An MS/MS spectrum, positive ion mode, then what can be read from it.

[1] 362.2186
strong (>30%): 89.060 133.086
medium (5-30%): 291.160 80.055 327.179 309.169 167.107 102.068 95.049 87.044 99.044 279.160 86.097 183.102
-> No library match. Tentative formulas, best first: C17H32NO7+, score 0.27. Small ions: 133.086 C6H13O3+, 99.044 C5H7O2+, 95.049 C6H7O+, 89.060 C4H9O2+, 87.044 C4H7O2+, 86.097 C5H12N+. Commonly read as 133.086 (polyethylene glycol unit), 89.060 (polyethylene glycol unit), though other structures fit. Retention 186 s.

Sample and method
Source given for the study: Homo sapiens
MS platform: Q Exactive
Setting: house
Extract: ethanol
Material: surface swab
Data set: Homechem LCMS data
